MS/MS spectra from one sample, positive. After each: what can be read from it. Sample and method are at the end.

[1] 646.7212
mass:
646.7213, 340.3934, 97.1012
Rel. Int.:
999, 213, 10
Best ion formula, uncertain: C45H92N+. tR 4689 s.
Structure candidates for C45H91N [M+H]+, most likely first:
  0.11 CCCCCCCCC=CCCCCCCCCCCCCN(C)CCCCCCCCCCCCCCCCCCCCCC (in silico)
  0.89 none of these
Peak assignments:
  646.7213: C45H92N+ precursor
  340.3934: C23H50N+
  97.1012: C7H13+

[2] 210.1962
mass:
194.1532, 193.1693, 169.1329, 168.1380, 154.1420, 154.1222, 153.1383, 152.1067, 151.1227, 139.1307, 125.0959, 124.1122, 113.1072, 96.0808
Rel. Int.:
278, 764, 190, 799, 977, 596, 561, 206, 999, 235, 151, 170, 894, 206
Likely formula C12H23N3 ([M+H]+, ion C12H24N3+). A better scan would help confirm this. tR 4714 s.
Peak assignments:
  193.1693: C12H21N2+ (NH3 lost)
  153.1383: C9H17N2+ (C3H7N lost)
  151.1227: C9H15N2+ (C3H9N lost)
  124.1122: C8H14N+ (C4H10N2 lost)
  113.1072: C6H13N2+ (C6H11N lost)
  96.0808: C6H10N+

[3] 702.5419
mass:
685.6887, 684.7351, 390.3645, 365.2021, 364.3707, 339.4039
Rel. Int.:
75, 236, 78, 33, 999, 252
Ion formula C39H77NO7P+; adduct and structure open. Likely class: Glycerophospholipids. A better scan would help confirm this. tR 4702 s.

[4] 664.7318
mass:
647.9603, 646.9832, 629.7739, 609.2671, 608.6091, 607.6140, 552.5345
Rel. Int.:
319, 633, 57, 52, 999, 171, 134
Reads as inorganic or metal-containing ion. A better scan would help confirm this. tR 4719 s.

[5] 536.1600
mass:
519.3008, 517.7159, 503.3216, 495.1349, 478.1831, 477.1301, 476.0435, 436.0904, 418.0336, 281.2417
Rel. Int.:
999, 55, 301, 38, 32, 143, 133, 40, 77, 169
Reads as siloxane background ion. A better scan would help confirm this. tR 4689 s.

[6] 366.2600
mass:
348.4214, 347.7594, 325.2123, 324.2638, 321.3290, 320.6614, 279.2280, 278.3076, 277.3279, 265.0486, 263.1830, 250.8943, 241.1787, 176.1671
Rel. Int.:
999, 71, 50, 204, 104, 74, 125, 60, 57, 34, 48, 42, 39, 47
Best ion formula, uncertain: C21H36NO4+. A better scan would help confirm this. Much of the strong signal is not assigned to this ion. tR 4701 s.

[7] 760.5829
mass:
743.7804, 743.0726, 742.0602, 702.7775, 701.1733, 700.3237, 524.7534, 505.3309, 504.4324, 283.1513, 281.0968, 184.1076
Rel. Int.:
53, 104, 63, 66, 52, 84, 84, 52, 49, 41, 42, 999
Ion formula C42H83NO8P+; adduct and structure open. A better scan would help confirm this. tR 4700 s.

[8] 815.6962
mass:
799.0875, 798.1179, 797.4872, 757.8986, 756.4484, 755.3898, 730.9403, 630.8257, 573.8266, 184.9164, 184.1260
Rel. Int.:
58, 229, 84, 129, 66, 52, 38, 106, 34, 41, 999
Tentatively the lipid SM 42:1;O2 (C47H96N2O6P, [M]+). tR 4717 s.

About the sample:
Source: Homo sapiens
Mass spectrometer: LTQ Orbitrap Velos
Preparation in this study: MPLEx chloroform/methanol extraction of cell monolayers; lipid (organic) phase analysed by LC-MS/MS on an LTQ Orbitrap Velos, positive mode, HSS T3 column.
Study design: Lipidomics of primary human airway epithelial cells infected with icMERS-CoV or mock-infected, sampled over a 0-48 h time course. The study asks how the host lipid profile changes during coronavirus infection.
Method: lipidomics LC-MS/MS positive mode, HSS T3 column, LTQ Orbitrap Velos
Material: primary human airway epithelial cells
Treatment: icMERS-CoV infection
Time: 24 h
Study: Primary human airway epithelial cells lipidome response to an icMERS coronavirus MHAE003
